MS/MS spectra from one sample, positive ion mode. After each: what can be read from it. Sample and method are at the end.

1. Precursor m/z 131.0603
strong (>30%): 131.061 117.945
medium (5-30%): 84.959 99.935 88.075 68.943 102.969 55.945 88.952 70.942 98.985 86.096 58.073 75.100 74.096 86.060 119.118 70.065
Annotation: No formula scored well. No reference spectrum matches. It comes off at 484 s.

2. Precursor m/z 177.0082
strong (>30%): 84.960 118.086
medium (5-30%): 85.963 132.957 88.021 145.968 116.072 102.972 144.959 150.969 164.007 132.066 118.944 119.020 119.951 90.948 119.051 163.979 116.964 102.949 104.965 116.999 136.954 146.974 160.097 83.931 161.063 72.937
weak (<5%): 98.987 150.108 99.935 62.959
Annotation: Likely inorganic or metal-containing ion. Confidence 0.80. It comes off at 484 s.

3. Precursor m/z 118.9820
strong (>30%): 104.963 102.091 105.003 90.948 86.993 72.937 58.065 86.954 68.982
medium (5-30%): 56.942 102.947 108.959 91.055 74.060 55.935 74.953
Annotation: Likely inorganic or metal-containing ion. Confidence 0.80. It comes off at 484 s.

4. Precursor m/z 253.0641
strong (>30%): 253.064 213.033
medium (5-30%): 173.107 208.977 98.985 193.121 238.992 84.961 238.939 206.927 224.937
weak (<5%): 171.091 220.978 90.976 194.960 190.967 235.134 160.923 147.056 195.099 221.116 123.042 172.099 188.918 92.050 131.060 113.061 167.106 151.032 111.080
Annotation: Ion formula probably C11H13N2O3S+. Confidence 0.59. It comes off at 488 s.
Peaks: 171.091 = C11H11N2+ (loss of H2O3S); 173.107 = C11H13N2+ (loss of SO3); 213.033 = C8H9N2O3S+ (loss of C3H4); 253.064 = precursor

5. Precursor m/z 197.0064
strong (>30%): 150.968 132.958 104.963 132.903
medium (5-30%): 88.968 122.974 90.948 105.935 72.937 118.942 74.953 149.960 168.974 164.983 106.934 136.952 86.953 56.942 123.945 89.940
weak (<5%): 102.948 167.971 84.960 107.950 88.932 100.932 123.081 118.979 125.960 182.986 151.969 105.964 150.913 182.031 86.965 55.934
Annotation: Likely inorganic or metal-containing ion. Confidence 0.80. It comes off at 488 s.

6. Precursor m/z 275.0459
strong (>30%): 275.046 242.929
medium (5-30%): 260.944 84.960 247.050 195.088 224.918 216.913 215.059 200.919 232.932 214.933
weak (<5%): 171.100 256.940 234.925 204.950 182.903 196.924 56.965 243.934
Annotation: Likely inorganic or metal-containing ion. Confidence 0.65. It comes off at 488 s.

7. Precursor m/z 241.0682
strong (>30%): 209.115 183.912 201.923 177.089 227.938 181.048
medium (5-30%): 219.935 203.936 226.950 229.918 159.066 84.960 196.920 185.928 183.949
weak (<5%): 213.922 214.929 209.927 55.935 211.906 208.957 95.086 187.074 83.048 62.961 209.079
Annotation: The ion is C9H14NaO6+. Some main peaks are unassigned, so the spectrum may be mixed. It comes off at 495 s.

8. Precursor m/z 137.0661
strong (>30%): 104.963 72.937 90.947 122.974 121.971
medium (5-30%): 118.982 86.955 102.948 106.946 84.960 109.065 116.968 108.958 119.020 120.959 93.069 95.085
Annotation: Likely inorganic or metal-containing ion. Confidence 0.80. It comes off at 496 s.

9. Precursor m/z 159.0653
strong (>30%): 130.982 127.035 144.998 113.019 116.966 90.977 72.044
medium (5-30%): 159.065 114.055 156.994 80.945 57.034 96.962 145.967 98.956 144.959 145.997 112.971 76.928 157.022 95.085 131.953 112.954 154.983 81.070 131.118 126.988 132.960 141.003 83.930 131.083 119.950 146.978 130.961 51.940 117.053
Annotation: Ion formula probably C7H11O4+. This spectrum alone may not be enough to confirm it. Some main peaks are unassigned, so the spectrum may be mixed. It comes off at 497 s.

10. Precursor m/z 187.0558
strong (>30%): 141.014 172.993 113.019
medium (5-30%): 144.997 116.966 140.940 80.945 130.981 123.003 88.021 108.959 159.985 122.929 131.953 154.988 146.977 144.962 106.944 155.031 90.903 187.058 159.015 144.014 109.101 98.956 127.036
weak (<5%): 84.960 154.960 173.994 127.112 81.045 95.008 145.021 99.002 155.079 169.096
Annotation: Neutral losses: C2H6O to 141.014. No formula scored well. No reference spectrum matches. It comes off at 497 s.

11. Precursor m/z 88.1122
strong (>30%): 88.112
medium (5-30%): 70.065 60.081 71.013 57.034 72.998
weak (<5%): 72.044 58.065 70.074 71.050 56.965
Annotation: Ion C5H14N+, likely [M+H]+ of C5H13N; structure open. It comes off at 502 s.

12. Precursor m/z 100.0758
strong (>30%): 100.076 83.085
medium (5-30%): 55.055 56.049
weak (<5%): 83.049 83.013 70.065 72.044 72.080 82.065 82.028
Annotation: The ion is C5H10NO+. It comes off at 504 s.

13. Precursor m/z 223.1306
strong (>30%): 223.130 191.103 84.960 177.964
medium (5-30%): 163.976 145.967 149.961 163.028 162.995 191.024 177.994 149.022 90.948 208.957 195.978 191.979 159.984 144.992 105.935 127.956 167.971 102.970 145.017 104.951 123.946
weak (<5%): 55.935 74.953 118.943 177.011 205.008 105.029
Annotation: Ion formula probably C11H20NaO3+. This scan alone may not settle the call. Some main peaks are unassigned, so the spectrum may be mixed. It comes off at 504 s.

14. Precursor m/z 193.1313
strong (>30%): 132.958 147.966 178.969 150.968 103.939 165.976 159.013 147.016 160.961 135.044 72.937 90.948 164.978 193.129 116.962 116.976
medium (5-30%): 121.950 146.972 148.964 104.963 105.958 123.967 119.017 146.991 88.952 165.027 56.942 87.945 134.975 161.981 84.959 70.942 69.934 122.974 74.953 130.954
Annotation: Likely inorganic or metal-containing ion. Confidence 0.80. It comes off at 507 s.

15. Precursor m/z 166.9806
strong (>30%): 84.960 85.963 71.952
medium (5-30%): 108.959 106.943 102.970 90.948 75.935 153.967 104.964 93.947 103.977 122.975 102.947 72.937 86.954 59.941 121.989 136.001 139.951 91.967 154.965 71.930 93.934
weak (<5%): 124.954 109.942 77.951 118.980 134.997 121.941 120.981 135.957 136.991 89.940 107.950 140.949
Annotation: Likely inorganic or metal-containing ion. Confidence 0.80. It comes off at 508 s.

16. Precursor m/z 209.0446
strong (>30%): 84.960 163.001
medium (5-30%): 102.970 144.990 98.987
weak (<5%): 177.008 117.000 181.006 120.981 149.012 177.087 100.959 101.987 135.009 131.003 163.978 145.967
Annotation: Probably not a sample metabolite as such: calcium adduct ion, CaC5H12N3O2Na+. Confidence 0.66. It comes off at 508 s.

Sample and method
Organism: Mus musculus
Acquired on: Q Exactive HF
Material: pancreatic islets
Study: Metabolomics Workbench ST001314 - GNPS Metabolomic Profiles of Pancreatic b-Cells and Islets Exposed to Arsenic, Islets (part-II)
